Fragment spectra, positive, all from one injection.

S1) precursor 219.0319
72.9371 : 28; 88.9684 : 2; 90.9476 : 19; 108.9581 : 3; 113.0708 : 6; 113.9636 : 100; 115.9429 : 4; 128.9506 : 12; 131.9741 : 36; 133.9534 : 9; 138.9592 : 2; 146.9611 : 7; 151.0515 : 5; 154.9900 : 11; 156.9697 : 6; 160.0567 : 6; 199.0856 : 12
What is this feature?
Reads as inorganic or metal-containing ion. Retention 716 s.

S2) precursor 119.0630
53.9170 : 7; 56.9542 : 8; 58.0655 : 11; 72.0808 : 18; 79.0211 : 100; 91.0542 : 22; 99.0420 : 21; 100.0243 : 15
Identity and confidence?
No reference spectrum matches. No confident formula. Small ions: 72.0808 C4H10N+, 58.0655 C3H8N+. Retention 720 s.

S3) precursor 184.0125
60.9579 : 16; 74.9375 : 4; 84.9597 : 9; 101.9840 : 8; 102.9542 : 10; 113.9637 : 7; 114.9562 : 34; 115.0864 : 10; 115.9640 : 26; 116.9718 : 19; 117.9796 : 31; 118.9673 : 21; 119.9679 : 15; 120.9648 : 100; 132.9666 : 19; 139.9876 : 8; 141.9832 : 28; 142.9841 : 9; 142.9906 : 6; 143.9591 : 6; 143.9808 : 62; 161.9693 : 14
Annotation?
Reads as inorganic or metal-containing ion. Retention 732 s.

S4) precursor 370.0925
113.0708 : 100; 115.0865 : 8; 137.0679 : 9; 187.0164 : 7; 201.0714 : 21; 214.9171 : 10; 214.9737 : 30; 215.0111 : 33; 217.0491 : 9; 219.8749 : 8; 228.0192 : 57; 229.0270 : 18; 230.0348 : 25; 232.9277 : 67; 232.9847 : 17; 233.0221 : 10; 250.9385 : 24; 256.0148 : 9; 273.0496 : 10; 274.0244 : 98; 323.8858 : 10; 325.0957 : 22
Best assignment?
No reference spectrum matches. No confident formula. Small ions: 115.0865 C5H11N2O+, 113.0708 C5H9N2O+. Retention 733 s.

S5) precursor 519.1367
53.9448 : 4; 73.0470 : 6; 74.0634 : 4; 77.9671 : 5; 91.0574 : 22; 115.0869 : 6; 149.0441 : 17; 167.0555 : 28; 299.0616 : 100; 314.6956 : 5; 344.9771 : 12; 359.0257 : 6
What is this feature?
Reads as siloxane background ion. Retention 738 s.

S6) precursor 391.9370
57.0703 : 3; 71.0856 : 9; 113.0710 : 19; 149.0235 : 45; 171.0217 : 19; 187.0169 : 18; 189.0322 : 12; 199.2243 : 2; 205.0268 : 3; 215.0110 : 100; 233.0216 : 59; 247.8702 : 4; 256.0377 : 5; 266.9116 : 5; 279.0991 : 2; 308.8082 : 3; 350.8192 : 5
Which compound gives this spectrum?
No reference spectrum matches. No confident formula. Small ions: 113.0710 C5H9N2O+, 71.0856 C5H11+. Retention 760 s.

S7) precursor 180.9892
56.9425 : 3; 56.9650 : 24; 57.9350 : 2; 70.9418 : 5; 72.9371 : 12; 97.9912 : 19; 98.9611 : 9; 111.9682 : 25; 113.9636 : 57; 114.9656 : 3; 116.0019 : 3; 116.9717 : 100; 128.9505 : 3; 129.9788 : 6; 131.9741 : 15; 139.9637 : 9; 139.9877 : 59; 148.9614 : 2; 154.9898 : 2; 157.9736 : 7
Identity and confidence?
Reads as inorganic or metal-containing ion. Retention 764 s.

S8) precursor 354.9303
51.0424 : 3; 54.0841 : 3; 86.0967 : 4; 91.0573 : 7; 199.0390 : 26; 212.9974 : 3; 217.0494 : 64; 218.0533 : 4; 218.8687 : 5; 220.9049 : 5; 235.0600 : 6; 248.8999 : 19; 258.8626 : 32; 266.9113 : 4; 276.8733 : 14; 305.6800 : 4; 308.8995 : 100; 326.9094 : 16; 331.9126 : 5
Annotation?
Reads as inorganic or metal-containing ion. This scan alone may not settle the call. Retention 777 s.

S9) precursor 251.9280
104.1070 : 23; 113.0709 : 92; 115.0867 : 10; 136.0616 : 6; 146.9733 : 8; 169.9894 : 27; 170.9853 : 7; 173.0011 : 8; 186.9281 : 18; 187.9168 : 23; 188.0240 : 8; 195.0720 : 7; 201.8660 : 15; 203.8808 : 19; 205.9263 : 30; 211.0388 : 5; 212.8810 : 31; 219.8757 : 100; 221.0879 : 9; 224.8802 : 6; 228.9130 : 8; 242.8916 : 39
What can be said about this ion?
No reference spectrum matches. No confident formula. Retention 783 s.

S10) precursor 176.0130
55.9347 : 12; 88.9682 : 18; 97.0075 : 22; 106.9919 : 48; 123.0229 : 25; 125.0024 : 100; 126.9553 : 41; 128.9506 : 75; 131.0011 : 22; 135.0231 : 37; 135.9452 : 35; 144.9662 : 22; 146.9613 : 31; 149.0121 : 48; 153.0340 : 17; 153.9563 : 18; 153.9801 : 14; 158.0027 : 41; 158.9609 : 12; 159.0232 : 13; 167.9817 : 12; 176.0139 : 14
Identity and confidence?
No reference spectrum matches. No confident formula. Mass differences fit H2O to 158.0027. Retention 792 s.

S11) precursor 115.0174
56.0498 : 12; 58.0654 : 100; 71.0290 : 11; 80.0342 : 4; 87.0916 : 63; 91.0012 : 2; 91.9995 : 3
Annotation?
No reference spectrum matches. No confident formula. Mass differences fit CO2 to 71.0290. Retention 800 s.

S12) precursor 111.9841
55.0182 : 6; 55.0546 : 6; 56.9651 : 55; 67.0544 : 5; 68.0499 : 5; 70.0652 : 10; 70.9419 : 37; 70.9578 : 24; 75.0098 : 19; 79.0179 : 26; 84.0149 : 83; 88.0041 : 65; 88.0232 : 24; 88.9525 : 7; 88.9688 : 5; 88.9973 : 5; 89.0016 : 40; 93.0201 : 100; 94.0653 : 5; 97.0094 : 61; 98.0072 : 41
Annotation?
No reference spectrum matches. No confident formula. Retention 816 s.

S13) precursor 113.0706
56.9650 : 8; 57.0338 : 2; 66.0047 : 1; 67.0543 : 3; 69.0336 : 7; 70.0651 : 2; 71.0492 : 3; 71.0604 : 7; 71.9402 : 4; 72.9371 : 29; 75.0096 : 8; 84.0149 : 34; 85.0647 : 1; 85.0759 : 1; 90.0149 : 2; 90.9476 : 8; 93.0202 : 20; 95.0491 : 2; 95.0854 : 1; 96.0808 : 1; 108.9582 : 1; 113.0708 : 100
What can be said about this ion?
Best ion formula, uncertain: C5H9N2O+. The call may need more than this one scan. Retention 851 s.

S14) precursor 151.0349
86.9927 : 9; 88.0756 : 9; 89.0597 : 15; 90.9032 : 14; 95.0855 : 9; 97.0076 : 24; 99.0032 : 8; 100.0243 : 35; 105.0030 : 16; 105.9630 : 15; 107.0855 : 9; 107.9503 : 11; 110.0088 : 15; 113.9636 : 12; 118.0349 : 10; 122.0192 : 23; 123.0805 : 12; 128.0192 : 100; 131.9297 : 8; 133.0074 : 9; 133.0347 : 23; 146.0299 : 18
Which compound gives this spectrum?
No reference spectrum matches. No confident formula. Retention 858 s.

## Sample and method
Study organism: Mammalia
Mass spectrometer: Q Exactive
Method: LC-MS/MS, Q Exactive, DDA
Data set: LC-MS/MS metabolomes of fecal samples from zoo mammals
